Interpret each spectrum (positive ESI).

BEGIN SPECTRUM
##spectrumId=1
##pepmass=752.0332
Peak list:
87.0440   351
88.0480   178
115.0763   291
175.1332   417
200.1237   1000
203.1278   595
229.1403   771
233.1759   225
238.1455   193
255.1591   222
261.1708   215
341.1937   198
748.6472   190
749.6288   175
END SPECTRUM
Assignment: By mass alone: 115.0763 C6H11O2+, 87.0440 C4H7O2+. It comes off at 613 s.

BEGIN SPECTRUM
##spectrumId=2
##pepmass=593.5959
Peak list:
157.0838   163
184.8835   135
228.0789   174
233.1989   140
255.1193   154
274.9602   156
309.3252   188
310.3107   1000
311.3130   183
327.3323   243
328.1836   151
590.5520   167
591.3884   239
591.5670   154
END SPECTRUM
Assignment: C38H77N2O2+; most likely C38H76N2O2 as [M+H]+. No structure assigned. Some main peaks are unassigned, so the spectrum may be mixed. It comes off at 620 s.

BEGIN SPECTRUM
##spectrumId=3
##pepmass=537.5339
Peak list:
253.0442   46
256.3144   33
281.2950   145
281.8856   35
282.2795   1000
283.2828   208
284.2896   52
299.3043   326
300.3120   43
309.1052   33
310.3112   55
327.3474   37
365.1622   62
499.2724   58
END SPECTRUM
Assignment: [M+H]+ of C34H68N2O2; a weak lead is N-[2-(hexadecanoylamino)ethyl]hexadecanamide, CCCCCCCCCCCCCCCC(=O)NCCNC(=O)CCCCCCCCCCCCCCC or something close to it. Class: Fatty Acyls. (p = 0.63). It comes off at 622 s.
Structure candidates for C34H68N2O2 [M+H]+, most likely first: 63% N-[2-(hexadecanoylamino)ethyl]hexadecanamide, CCCCCCCCCCCCCCCC(=O)NCCNC(=O)CCCCCCCCCCCCCCC | 37% something else
Peak formulas, by exact mass: m/z 310.3112 C20H40NO+ | m/z 299.3043 C18H39N2O+ | m/z 282.2795 C18H36NO+ | m/z 281.2950 C18H37N2+

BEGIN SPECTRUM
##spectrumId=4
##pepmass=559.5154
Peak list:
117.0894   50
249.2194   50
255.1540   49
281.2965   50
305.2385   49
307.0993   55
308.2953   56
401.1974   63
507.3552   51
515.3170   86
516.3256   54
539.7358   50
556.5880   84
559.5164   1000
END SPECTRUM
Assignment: Ion formula C34H68N2NaO2+; adduct and structure open. This ion alone may not settle the call. It comes off at 628 s.

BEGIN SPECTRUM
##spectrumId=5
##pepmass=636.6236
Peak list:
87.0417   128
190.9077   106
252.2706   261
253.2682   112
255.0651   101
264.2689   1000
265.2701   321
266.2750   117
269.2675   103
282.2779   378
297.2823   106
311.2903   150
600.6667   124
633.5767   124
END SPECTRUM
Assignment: A weak lead: Cer 41:1;O2, C41H81NO3, [M+H]+. A better scan would help confirm this. (p = 0.67). It comes off at 629 s.
Peak formulas, by exact mass: m/z 282.2779 C18H36NO+ | m/z 264.2689 C18H34N+ | m/z 252.2706 C17H34N+

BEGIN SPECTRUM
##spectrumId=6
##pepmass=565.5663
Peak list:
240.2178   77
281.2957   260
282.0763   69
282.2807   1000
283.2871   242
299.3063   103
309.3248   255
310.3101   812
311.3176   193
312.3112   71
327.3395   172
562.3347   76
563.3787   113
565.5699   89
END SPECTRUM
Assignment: [M+H]+ of C36H72N2O2; a weak lead is N-[2-(hexadecanoylamino)ethyl]octadecanamide, CCCCCCCCCCCCCCCCCC(=O)NCCNC(=O)CCCCCCCCCCCCCCC or something close to it. (p = 0.70). It comes off at 650 s.
Structure candidates for C36H72N2O2 [M+H]+, most likely first: 70% N-[2-(hexadecanoylamino)ethyl]octadecanamide, CCCCCCCCCCCCCCCCCC(=O)NCCNC(=O)CCCCCCCCCCCCCCC | 30% something else
Peak formulas, by exact mass: m/z 565.5699 precursor | m/z 327.3395 C20H43N2O+ | m/z 310.3101 C20H40NO+ | m/z 309.3248 C20H41N2+ | m/z 299.3063 C18H39N2O+ | m/z 282.2807 C18H36NO+ | m/z 281.2957 C18H37N2+

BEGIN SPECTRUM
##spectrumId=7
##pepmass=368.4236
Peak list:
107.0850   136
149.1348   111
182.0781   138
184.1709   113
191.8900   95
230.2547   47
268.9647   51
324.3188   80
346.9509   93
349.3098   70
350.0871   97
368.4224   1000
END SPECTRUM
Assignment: Best ion formula, uncertain: C25H54N+. A better scan would help confirm this. It comes off at 652 s.

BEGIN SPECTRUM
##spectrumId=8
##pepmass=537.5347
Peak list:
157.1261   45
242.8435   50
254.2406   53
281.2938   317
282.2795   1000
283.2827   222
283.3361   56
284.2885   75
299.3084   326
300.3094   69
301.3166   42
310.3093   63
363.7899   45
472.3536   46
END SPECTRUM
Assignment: C34H69N2O2+; most likely C34H68N2O2 as [M+H]+. No structure assigned. A better scan would help confirm this. (p = 0.75). It comes off at 659 s.
Structure candidates for C34H68N2O2 [M+H]+, most likely first: 15% N-[2-(hexadecanoylamino)ethyl]hexadecanamide, CCCCCCCCCCCCCCCC(=O)NCCNC(=O)CCCCCCCCCCCCCCC | 3% 2-hexyl-N-[2-(2-hexyldecanoylamino)ethyl]decanamide, CCCCCCCCC(CCCCCC)C(=O)NCCNC(=O)C(CCCCCC)CCCCCCCC | 82% something else
Peak formulas, by exact mass: m/z 310.3093 C20H40NO+ | m/z 299.3084 C18H39N2O+ | m/z 283.3361 C20H43+ | m/z 282.2795 C18H36NO+ | m/z 281.2938 C18H37N2+

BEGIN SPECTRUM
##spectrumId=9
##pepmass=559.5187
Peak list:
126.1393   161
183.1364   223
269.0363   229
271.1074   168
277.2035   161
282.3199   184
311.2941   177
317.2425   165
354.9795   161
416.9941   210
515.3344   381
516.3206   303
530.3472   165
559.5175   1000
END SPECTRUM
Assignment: Best ion formula, uncertain: C34H68N2NaO2+. This ion alone may not settle the call. It comes off at 660 s.

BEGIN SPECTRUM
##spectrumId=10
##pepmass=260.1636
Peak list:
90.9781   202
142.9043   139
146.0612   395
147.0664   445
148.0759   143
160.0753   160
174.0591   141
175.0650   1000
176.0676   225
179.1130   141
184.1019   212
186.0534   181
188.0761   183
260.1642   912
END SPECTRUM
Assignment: Ion formula C16H22NO2+; adduct and structure open. Some main peaks are unassigned, so the spectrum may be mixed. It comes off at 707 s.

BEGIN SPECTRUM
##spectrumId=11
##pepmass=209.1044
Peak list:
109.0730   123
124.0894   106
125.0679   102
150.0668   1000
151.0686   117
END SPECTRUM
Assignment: Best ion formula, uncertain: C9H13N4O2+. A better scan would help confirm this. (p = 0.61). It comes off at 714 s.
Peak formulas, by exact mass: m/z 150.0668 C7H8N3O+ loss of C2H5NO

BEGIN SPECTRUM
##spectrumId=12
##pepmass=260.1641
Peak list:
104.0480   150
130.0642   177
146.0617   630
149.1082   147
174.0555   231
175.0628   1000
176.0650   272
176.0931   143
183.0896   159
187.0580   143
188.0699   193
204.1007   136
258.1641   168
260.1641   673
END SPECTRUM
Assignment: [M+H]+ of C16H21NO2; a weak lead is 2-heptyl-3-hydroxy-4(1H)-Quinolone, CCCCCCCc1nc2ccccc2c(O)c1O or something close to it. It comes off at 737 s.

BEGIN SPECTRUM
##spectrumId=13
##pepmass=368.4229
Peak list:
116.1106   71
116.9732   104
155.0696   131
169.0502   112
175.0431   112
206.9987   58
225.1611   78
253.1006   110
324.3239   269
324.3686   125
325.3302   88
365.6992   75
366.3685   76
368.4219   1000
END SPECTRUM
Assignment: Best ion formula, uncertain: C25H54N+. A better scan would help confirm this. It comes off at 749 s.

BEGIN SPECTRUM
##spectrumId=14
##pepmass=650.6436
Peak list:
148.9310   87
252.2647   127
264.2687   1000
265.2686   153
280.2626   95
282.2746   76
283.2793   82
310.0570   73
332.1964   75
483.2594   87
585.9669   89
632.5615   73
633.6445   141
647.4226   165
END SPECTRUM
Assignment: C42H84NO3+; most likely C42H83NO3 as [M+H]+. No structure assigned. Class: Sphingolipids. (p = 0.93). It comes off at 756 s.
Peak formulas, by exact mass: m/z 280.2626 C18H34NO+ | m/z 264.2687 C18H34N+

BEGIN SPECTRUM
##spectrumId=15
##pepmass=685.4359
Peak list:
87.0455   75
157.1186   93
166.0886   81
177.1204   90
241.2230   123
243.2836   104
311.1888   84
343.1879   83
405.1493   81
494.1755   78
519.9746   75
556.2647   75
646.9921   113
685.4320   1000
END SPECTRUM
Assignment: Ion formula C42H63NaO4P+; adduct and structure open. This ion alone may not settle the call. It comes off at 772 s.

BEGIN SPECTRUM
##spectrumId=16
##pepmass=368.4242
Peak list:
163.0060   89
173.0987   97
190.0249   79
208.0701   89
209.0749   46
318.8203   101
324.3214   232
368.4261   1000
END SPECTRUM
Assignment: Best ion formula, uncertain: C25H54N+. A better scan would help confirm this. It comes off at 781 s.

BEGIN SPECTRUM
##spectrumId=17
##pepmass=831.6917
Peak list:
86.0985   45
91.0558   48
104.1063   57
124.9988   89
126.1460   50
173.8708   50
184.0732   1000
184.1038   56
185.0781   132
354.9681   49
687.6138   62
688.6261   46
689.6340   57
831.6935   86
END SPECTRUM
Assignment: Best ion formula, uncertain: C47H96N2O7P+. (p = 0.74). It comes off at 797 s.
Peak formulas, by exact mass: m/z 831.6935 precursor | m/z 688.6261 C44H82NO4+ | m/z 184.0732 C5H15NO4P+ | m/z 104.1063 C5H14NO+

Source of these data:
Acquired on: maXis
Run type: blank
Data set: CF Strains ASM Media
Repository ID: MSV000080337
